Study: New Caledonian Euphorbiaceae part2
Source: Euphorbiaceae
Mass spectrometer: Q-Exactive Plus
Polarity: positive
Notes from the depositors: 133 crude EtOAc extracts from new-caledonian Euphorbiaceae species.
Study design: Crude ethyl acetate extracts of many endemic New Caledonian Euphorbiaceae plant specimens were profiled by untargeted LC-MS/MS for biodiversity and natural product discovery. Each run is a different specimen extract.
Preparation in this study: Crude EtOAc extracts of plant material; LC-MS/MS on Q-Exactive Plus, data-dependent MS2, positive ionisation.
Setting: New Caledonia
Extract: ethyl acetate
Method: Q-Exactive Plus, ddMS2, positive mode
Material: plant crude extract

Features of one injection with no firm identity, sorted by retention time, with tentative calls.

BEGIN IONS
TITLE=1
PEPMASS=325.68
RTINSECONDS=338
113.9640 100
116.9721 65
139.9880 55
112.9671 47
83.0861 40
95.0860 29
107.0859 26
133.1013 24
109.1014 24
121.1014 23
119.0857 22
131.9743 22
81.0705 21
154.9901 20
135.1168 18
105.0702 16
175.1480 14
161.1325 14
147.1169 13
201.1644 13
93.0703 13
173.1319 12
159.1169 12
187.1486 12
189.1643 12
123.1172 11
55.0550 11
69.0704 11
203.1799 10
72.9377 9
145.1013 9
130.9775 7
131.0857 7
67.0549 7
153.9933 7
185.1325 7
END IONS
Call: Small ions: 119.0857 C9H11+, 109.1014 C8H13+, 107.0859 C8H11+, 105.0702 C8H9+, 95.0860 C7H11+, 93.0703 C7H9+, 83.0861 C6H11+, 81.0705 C6H9+, 69.0704 C5H9+, 67.0549 C5H7+. No formula scored well. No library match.

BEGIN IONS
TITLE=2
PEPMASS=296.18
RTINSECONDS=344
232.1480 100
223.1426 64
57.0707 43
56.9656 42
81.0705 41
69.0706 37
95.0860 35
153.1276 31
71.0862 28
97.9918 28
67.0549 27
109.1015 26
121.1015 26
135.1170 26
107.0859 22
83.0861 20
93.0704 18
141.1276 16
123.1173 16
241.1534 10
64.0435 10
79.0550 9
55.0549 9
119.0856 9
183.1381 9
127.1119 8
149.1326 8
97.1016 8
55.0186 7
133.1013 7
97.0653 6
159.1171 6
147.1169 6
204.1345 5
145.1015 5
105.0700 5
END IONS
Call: Small ions: 159.1171 C12H15+, 153.1276 C10H17O+, 149.1326 C11H17+, 145.1015 C11H13+, 141.1276 C9H17O+, 127.1119 C8H15O+, 119.0856 C9H11+, 109.1015 C8H13+, 107.0859 C8H11+, 105.0700 C8H9+, 97.1016 C7H13+, 97.0653 C6H9O+, 95.0860 C7H11+, 93.0704 C7H9+, 83.0861 C6H11+, 81.0705 C6H9+, 79.0550 C6H7+, 71.0862 C5H11+, 69.0706 C5H9+, 67.0549 C5H7+, 55.0549 C4H7+. No formula scored well. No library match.

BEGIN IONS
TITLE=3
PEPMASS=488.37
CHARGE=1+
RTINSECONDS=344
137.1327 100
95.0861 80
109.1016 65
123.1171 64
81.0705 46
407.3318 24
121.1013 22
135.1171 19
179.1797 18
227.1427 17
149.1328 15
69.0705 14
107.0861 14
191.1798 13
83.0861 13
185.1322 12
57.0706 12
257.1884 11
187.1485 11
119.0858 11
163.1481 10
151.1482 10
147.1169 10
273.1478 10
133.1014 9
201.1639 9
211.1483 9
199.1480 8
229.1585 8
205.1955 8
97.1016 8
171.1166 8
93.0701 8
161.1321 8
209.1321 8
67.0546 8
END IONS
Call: Small ions: 171.1166 C13H15+, 163.1481 C12H19+, 161.1321 C12H17+, 151.1482 C11H19+, 149.1328 C11H17+, 137.1327 C10H17+, 119.0858 C9H11+, 109.1016 C8H13+, 107.0861 C8H11+, 97.1016 C7H13+, 95.0861 C7H11+, 93.0701 C7H9+, 83.0861 C6H11+, 81.0705 C6H9+, 69.0705 C5H9+, 67.0546 C5H7+. No formula scored well. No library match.

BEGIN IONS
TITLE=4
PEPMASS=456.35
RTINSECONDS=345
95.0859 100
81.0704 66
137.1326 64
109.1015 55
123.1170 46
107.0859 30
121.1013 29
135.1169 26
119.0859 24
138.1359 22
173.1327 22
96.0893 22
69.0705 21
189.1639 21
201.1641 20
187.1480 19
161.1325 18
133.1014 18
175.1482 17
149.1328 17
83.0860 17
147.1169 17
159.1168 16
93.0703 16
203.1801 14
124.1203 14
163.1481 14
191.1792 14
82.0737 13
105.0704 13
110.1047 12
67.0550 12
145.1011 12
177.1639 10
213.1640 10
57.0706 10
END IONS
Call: Small ions: 173.1327 C13H17+, 163.1481 C12H19+, 161.1325 C12H17+, 159.1168 C12H15+, 149.1328 C11H17+, 145.1011 C11H13+, 137.1326 C10H17+, 119.0859 C9H11+, 109.1015 C8H13+, 107.0859 C8H11+, 105.0704 C8H9+, 95.0859 C7H11+, 93.0703 C7H9+, 83.0860 C6H11+, 81.0704 C6H9+, 69.0705 C5H9+, 57.0706 C4H9+. No formula scored well. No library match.

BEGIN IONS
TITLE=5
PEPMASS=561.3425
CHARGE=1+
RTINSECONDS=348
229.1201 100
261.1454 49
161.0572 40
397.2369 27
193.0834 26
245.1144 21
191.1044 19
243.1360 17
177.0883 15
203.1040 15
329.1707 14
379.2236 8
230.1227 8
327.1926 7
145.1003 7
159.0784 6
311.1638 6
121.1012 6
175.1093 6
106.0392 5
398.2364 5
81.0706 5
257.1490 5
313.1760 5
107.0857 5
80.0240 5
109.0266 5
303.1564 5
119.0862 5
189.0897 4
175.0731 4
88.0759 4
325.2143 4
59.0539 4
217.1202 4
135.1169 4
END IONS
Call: Small ions: 81.0706 C6H9+. No formula scored well. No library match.

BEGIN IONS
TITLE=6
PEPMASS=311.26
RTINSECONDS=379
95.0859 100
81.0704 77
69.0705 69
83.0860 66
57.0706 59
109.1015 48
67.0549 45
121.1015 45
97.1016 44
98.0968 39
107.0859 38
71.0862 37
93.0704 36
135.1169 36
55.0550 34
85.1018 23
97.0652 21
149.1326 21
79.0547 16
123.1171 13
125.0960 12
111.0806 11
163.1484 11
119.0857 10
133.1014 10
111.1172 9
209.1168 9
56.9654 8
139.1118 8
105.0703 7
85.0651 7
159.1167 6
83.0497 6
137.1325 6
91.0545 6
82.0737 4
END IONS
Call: Small ions: 163.1484 C12H19+, 149.1326 C11H17+, 139.1118 C9H15O+, 137.1325 C10H17+, 111.1172 C8H15+, 111.0806 C7H11O+, 109.1015 C8H13+, 107.0859 C8H11+, 105.0703 C8H9+, 98.0968 C6H12N+, 97.1016 C7H13+, 97.0652 C6H9O+, 95.0859 C7H11+, 93.0704 C7H9+, 91.0545 C7H7+, 85.1018 C6H13+, 85.0651 C5H9O+, 83.0860 C6H11+, 83.0497 C5H7O+, 81.0704 C6H9+, 79.0547 C6H7+, 71.0862 C5H11+, 69.0705 C5H9+, 67.0549 C5H7+. No formula scored well. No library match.

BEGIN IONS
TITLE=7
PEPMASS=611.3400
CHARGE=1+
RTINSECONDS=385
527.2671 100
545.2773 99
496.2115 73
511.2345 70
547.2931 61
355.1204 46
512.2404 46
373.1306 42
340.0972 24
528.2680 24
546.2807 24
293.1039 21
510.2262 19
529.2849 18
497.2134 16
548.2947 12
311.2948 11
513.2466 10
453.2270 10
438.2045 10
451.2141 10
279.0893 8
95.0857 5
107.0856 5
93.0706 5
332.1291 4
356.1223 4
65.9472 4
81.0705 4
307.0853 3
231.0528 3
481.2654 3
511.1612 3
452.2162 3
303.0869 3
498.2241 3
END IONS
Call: Small ions: 107.0856 C8H11+, 95.0857 C7H11+. No formula scored well. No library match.

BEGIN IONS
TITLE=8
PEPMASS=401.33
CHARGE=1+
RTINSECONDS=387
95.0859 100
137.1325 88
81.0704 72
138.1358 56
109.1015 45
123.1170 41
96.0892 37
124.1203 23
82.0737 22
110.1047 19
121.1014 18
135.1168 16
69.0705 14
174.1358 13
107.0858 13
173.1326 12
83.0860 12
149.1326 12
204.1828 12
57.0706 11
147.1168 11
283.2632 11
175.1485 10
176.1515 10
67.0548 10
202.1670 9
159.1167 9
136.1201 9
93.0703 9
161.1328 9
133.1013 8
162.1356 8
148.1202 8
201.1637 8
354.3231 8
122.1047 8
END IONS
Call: Small ions: 173.1326 C13H17+, 161.1328 C12H17+, 159.1167 C12H15+, 149.1326 C11H17+, 137.1325 C10H17+, 109.1015 C8H13+, 107.0858 C8H11+, 95.0859 C7H11+, 93.0703 C7H9+, 83.0860 C6H11+, 81.0704 C6H9+, 69.0705 C5H9+, 67.0548 C5H7+, 57.0706 C4H9+. No formula scored well. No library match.

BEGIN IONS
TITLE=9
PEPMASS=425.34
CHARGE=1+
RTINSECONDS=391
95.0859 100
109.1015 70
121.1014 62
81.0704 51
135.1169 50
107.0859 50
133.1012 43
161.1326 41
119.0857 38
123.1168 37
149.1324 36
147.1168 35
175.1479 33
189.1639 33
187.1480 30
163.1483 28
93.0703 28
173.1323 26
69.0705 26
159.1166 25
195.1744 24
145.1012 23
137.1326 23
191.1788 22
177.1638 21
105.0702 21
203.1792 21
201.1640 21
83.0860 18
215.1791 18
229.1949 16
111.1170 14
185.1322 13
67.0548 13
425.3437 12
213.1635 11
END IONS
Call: Small ions: 173.1323 C13H17+, 163.1483 C12H19+, 161.1326 C12H17+, 159.1166 C12H15+, 149.1324 C11H17+, 145.1012 C11H13+, 137.1326 C10H17+, 119.0857 C9H11+, 111.1170 C8H15+, 109.1015 C8H13+, 107.0859 C8H11+, 105.0702 C8H9+, 95.0859 C7H11+, 93.0703 C7H9+, 83.0860 C6H11+, 81.0704 C6H9+, 69.0705 C5H9+, 67.0548 C5H7+. No formula scored well. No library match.

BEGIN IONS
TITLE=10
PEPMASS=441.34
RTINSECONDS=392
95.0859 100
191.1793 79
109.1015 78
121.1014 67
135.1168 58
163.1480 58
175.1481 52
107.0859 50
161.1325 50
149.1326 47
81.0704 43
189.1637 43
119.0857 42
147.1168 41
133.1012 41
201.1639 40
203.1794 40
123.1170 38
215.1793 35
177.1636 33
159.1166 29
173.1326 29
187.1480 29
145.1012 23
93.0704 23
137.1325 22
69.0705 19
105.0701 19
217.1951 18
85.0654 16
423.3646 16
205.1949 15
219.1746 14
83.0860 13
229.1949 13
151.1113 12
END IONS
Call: Small ions: 173.1326 C13H17+, 163.1480 C12H19+, 161.1325 C12H17+, 159.1166 C12H15+, 149.1326 C11H17+, 145.1012 C11H13+, 137.1325 C10H17+, 119.0857 C9H11+, 109.1015 C8H13+, 107.0859 C8H11+, 105.0701 C8H9+, 95.0859 C7H11+, 93.0704 C7H9+, 85.0654 C5H9O+, 83.0860 C6H11+, 81.0704 C6H9+, 69.0705 C5H9+. No formula scored well. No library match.

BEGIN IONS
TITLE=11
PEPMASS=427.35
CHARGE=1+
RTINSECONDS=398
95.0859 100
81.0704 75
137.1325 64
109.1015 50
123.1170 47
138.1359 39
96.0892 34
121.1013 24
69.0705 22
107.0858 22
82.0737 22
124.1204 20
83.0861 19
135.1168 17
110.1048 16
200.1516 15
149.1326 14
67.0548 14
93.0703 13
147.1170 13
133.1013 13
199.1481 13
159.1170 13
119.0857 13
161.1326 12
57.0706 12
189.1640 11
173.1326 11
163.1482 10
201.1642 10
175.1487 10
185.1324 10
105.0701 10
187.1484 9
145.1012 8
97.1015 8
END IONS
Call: Small ions: 173.1326 C13H17+, 163.1482 C12H19+, 161.1326 C12H17+, 159.1170 C12H15+, 149.1326 C11H17+, 145.1012 C11H13+, 137.1325 C10H17+, 119.0857 C9H11+, 109.1015 C8H13+, 107.0858 C8H11+, 105.0701 C8H9+, 97.1015 C7H13+, 95.0859 C7H11+, 93.0703 C7H9+, 83.0861 C6H11+, 81.0704 C6H9+, 69.0705 C5H9+, 67.0548 C5H7+, 57.0706 C4H9+. No formula scored well. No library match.

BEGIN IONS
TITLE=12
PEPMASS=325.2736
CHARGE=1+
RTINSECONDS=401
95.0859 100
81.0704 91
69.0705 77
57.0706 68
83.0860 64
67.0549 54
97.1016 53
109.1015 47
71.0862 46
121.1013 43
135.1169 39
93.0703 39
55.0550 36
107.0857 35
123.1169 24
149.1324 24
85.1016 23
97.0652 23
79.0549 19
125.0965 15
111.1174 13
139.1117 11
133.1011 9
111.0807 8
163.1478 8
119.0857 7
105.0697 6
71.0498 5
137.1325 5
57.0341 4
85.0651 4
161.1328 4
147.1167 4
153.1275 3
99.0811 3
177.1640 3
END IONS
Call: Small ions: 163.1478 C12H19+, 149.1324 C11H17+, 139.1117 C9H15O+, 125.0965 C8H13O+, 119.0857 C9H11+, 111.1174 C8H15+, 111.0807 C7H11O+, 109.1015 C8H13+, 107.0857 C8H11+, 105.0697 C8H9+, 97.1016 C7H13+, 97.0652 C6H9O+, 95.0859 C7H11+, 93.0703 C7H9+, 85.1016 C6H13+, 83.0860 C6H11+, 81.0704 C6H9+, 79.0549 C6H7+, 71.0862 C5H11+, 69.0705 C5H9+, 67.0549 C5H7+. No formula scored well. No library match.

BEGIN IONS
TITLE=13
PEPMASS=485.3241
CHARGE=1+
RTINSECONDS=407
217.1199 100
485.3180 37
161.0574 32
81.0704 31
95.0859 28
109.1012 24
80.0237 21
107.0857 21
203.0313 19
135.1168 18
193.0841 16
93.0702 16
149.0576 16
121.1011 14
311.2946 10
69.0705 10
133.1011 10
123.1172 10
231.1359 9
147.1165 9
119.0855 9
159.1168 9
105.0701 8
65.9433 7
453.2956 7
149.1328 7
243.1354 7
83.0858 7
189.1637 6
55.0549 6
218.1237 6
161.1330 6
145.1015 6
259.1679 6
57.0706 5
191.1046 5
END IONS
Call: Small ions: 161.1330 C12H17+, 159.1168 C12H15+, 149.1328 C11H17+, 145.1015 C11H13+, 119.0855 C9H11+, 109.1012 C8H13+, 107.0857 C8H11+, 105.0701 C8H9+, 95.0859 C7H11+, 93.0702 C7H9+, 83.0858 C6H11+, 81.0704 C6H9+, 69.0705 C5H9+, 57.0706 C4H9+, 55.0549 C4H7+. No formula scored well. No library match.

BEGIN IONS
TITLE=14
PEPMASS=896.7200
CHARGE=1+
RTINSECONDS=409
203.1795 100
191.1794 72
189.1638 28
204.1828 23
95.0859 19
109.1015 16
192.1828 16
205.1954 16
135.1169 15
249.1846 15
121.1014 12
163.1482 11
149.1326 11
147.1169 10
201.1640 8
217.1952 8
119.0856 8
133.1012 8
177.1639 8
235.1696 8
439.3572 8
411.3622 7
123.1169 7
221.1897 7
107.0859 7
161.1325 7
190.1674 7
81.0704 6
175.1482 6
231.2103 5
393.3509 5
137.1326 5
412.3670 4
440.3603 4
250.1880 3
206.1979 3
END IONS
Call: Small ions: 163.1482 C12H19+, 161.1325 C12H17+, 149.1326 C11H17+, 119.0856 C9H11+, 109.1015 C8H13+, 107.0859 C8H11+, 95.0859 C7H11+, 81.0704 C6H9+. No formula scored well. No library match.

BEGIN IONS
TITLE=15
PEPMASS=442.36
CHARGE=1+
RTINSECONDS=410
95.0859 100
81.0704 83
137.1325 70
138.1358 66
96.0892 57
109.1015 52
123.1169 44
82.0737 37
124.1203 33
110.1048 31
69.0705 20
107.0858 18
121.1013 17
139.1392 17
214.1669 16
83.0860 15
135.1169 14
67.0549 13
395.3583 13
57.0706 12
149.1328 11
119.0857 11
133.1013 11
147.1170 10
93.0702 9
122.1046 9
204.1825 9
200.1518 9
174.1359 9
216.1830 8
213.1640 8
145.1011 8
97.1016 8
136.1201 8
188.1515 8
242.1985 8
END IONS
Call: Small ions: 149.1328 C11H17+, 145.1011 C11H13+, 137.1325 C10H17+, 119.0857 C9H11+, 109.1015 C8H13+, 107.0858 C8H11+, 97.1016 C7H13+, 95.0859 C7H11+, 93.0702 C7H9+, 83.0860 C6H11+, 81.0704 C6H9+, 69.0705 C5H9+, 67.0549 C5H7+, 57.0706 C4H9+. No formula scored well. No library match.
